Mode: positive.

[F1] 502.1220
[130.064 [71] 132.083 [45](C9H10N+) 132.843 [33] 142.069 [40] 143.076 [30] 144.081 [44] 146.060 [32](C9H8NO+) 154.064 [32] 158.082 [61] 165.080 [30] 171.092 [62] 181.074 [46] 188.075 [52] 197.040 [65] 215.050 [100] 216.056 [49] 226.041 [44] 233.062 [31](C16H9O2+) 234.060 [53] 239.075 [34] 249.076 [36] 319.061 [59] 337.064 [41] 346.411 [32] 354.084 [30] 358.050 [30] 437.147 [89] 438.155 [42]]
-> Ion formula probably C29H21NNaO6+. Another ion of the same compound would help confirm this. Estimated probability 0.79. Retention 310 s.

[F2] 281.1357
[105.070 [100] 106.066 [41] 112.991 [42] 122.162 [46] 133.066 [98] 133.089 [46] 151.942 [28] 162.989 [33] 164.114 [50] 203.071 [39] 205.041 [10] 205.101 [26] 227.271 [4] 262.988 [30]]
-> Ion formula probably C15H21O5+. This scan alone may not settle the call. Some main peaks are unassigned, so the spectrum may be mixed. Retention 337 s.

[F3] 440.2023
[132.967 [10] 136.872 [8] 138.181 [9] 146.171 [7] 147.056 [10] 156.069 [8] 185.054 [10] 198.096 [9](C6H16NO6+) 201.054 [11](C12H9O3+) 203.072 [18](C12H11O3+) 205.072 [8](C8H13O6+) 209.808 [8] 213.096 [9] 215.076 [14] 216.078 [9] 228.942 [8] 235.074 [9](C16H11O2+) 240.081 [8](C18H10N+) 242.923 [7] 279.144 [19] 280.133 [12](C18H18NO2+) 284.021 [12] 297.149 [100](C19H21O3+) 298.158 [22](C22H20N+) 301.371 [7] 325.146 [12](C20H21O4+) 332.866 [9] 438.184 [10]]
-> [M+H]+ of C25H29NO6; best candidate, uncertain: Cc1c(CC(=O)N2CCCC2C(=O)O)c(=O)oc2cc3c(cc12)CCC1(CCCCC1)O3. Estimated probability 0.50. Retention 326 s.
Candidates for C25H29NO6 [M+H]+, with the chance of each: Cc1c(CC(=O)N2CCCC2C(=O)O)c(=O)oc2cc3c(cc12)CCC1(CCCCC1)O3: 50%; something else: 50%

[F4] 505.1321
[130.067 [37](C9H8N+) 142.845 [23] 144.080 [25] 145.078 [24](C9H9N2+) 159.091 [23] 160.030 [24] 171.090 [49] 181.074 [69](C10H10N2Na+) 183.075 [29] 188.070 [23] 215.051 [100] 221.048 [23] 221.069 [25](C12H10N2NaO+) 233.068 [23](C13H10N2NaO+) 239.071 [38] 241.071 [25] 254.019 [29] 257.062 [24] 261.020 [30] 270.042 [39](C14H8NO5+) 274.070 [27] 299.089 [25] 319.056 [96] 366.090 [23] 394.069 [26] 426.940 [24] 437.141 [70] 438.145 [25]]
-> [M+Na]+ of C28H22N2O6; probably O=C(COc1ccc2c(-c3ccccc3)cc(=O)oc2c1)NC(Cc1c[nH]c2ccccc12)C(=O)O or a near isomer. Another ion of the same compound would help confirm this. Estimated probability 0.70. Retention 309 s.

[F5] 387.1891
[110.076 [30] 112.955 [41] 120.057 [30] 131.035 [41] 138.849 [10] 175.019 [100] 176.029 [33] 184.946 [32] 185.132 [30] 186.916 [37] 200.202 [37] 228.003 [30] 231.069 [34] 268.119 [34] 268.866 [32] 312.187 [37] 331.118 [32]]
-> Ion formula probably C21H27N2O5+. This scan alone may not settle the call. Retention 318 s.

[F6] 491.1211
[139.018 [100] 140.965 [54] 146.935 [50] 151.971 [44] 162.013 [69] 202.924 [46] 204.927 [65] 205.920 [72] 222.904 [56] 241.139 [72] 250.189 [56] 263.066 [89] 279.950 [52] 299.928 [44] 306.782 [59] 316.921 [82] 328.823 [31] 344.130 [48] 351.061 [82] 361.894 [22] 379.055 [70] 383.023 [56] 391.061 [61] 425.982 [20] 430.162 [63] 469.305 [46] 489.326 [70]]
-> Ion formula probably C24H22ClFN4NaO3+. Another ion of the same compound would help confirm this. Retention 329 s.

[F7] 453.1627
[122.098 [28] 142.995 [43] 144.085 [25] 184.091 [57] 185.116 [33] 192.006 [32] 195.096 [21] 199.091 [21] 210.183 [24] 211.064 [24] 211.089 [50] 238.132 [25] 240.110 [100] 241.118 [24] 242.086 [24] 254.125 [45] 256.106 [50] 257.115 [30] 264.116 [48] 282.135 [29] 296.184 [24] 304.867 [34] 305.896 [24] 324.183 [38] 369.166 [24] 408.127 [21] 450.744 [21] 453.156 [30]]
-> Ion formula probably C28H25N2O2S+. This scan alone may not settle the call. Retention 322 s.

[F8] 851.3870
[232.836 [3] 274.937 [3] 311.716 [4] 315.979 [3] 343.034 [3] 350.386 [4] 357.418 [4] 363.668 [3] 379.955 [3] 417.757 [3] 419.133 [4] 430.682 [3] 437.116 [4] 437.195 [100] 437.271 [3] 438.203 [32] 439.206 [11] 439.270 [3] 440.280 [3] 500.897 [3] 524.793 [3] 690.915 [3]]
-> Ion formula probably C48H60NaO12+. This scan alone may not settle the call. Estimated probability 0.73. Retention 322 s.
Candidates for C24H30O6 [2M+Na]+, with the chance of each: Eplerenone, COC(=O)C1CC2=CC(=O)CCC2(C)C23OC2CC2(C)C(CCC24CCC(=O)O4)C13: 30%; something else: 70%

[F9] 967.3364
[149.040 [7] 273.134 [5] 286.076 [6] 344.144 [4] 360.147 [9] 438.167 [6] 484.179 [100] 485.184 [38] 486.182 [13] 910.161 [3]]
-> Ion formula probably C52H59N2O12S2+. Another ion of the same compound would help confirm this. Estimated probability 0.50. Retention 335 s.

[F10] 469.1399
[102.057 [13](C4H8NO2+) 130.066 [11] 142.943 [12] 143.060 [9] 144.016 [17] 144.077 [21](C5H10N3O2+) 145.002 [9] 168.083 [37] 171.058 [12] 183.123 [13](C8H15N4O+) 185.109 [36] 185.845 [12] 186.114 [12] 192.848 [9] 199.097 [10] 211.091 [25] 211.123 [12] 253.930 [16] 254.129 [100] 254.178 [11] 255.129 [11] 282.125 [40] 283.129 [16] 306.869 [15] 312.117 [13] 314.231 [9] 387.209 [11] 396.139 [13](C23H23ClNO3+ (loss of CFN3))]
-> [M+H]+ of C24H22ClFN4O3; probably CC(C(=O)NCc1c(F)cccc1Cl)N1C(=O)N2CCc3c([nH]c4ccccc34)C2(C)C1=O or a near isomer. Estimated probability 0.85. Retention 329 s.
Candidates for C24H22ClFN4O3 [M+H]+, with the chance of each: CC(C(=O)NCc1c(F)cccc1Cl)N1C(=O)N2CCc3c([nH]c4ccccc34)C2(C)C1=O: 85%; something else: 15%

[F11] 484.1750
[108.083 [18](C7H10N+) 109.041 [17] 129.041 [21] 135.083 [17] 138.069 [19] 157.100 [18](C12H13+) 159.087 [16] 165.058 [27](C6H13O3S+) 166.068 [17](C9H12NS+) 175.078 [25] 177.053 [18] 189.053 [31](C11H9O3+) 191.074 [23](C8H15O3S+) 199.083 [17] 202.097 [31] 203.071 [100](C12H11O3+) 203.101 [17] 204.073 [31] 215.074 [20](C10H15O3S+) 217.088 [25] 217.126 [63](C11H21O2S+) 233.122 [54](C11H21O3S+) 245.117 [59](C15H17O3+) 299.139 [17] 314.141 [31] 316.152 [26](C18H22NO4+) 359.120 [17] 392.841 [18]]
-> [M+H]+ of C26H29NO6S; best candidate, uncertain: CCCCc1cc(=O)oc2cc(C)cc(OCC(=O)NC(CSCc3ccccc3)C(=O)O)c12. Estimated probability 0.63. Retention 336 s.
Candidates for C26H29NO6S [M+H]+, with the chance of each: CCCCc1cc(=O)oc2cc(C)cc(OCC(=O)NC(CSCc3ccccc3)C(=O)O)c12: 63%; CCCCc1cc(=O)oc2c(C)c(OCC(=O)NC(CSCc3ccccc3)C(=O)O)ccc12: 11%; something else: 26%

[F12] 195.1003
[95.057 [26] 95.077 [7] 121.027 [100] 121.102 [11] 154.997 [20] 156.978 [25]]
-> The ion is C11H15O3+. This scan alone may not settle the call. Some main peaks are unassigned, so the spectrum may be mixed. Retention 327 s.

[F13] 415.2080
[97.074 [6] 103.054 [6](C8H7+) 104.063 [6] 105.075 [6] 105.898 [5] 106.968 [5] 107.086 [12](C8H11+) 108.089 [5] 111.041 [6](C4H8NaO2+) 115.055 [11](C9H7+) 117.073 [23] 119.087 [100](C9H11+) 120.066 [6] 120.103 [6] 134.076 [5] 135.062 [6] 135.084 [16] 140.963 [5] 149.029 [5] 151.109 [5](C8H16NaO+) 164.929 [5] 176.045 [6] 212.011 [8] 227.090 [5] 244.996 [6] 250.967 [6] 291.852 [7] 319.146 [6]]
-> [M+Na]+ of C22H32O6; a weak lead is CC(=O)OCC(=CC(=O)O)CCC1C(C=O)=CC(O)C2C(C)(C)CCCC12C or something close to it. Estimated probability 0.58. Retention 323 s.
Candidates for C22H32O6 [M+Na]+, with the chance of each: CC(=O)OCC(=CC(=O)O)CCC1C(C=O)=CC(O)C2C(C)(C)CCCC12C: 45%; something else: 55%

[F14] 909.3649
[156.068 [6] 179.055 [4] 180.063 [3] 219.966 [4] 233.082 [4](C13H13O4+) 275.086 [4] 275.287 [4] 280.123 [4] 341.149 [3] 352.128 [6] 369.137 [12] 388.139 [4] 409.354 [4] 410.111 [3] 413.391 [4] 417.326 [3] 428.174 [4] 432.315 [4] 444.208 [6] 445.201 [5] 450.085 [4] 466.116 [4] 466.185 [100] 467.189 [48] 468.191 [14] 488.169 [8] 636.287 [3] 851.647 [4]]
-> [2M+Na]+ of C24H29NO7; best candidate, uncertain: CCCc1cc(=O)oc2c3c(cc(OCC(=O)N4CCCC4C(=O)O)c12)OC(C)(C)CC3. Another ion of the same compound would help confirm this. Estimated probability 0.58. Retention 305 s.

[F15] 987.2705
[181.077 [10](C12H9N2+) 210.050 [11] 249.063 [13] 277.173 [13](C19H21N2+) 281.000 [9] 318.990 [12] 319.060 [17] 337.768 [10] 375.094 [10] 401.122 [9] 404.817 [10] 410.088 [10] 419.117 [9] 444.060 [15] 448.685 [9] 453.538 [15] 503.985 [10] 505.140 [100] 506.145 [36] 508.140 [9] 516.130 [10] 527.130 [14] 528.120 [17] 565.072 [11] 640.966 [10] 716.154 [9] 771.461 [10] 919.583 [10]]
-> [2M+Na]+ of C28H22N2O6; a weak lead is O=C(COc1ccc2c(-c3ccccc3)cc(=O)oc2c1)NC(Cc1c[nH]c2ccccc12)C(=O)O or something close to it. Another ion of the same compound would help confirm this. Estimated probability 0.65. Retention 311 s.

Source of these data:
Mass spectrometer: maXis
Material: natural product library compound MLS001162685
Run type: standard
Method: Bruker maXis qTOF, positive ESI, C18 reversed phase LC-MS/MS
Title: NIH Natural Products Library
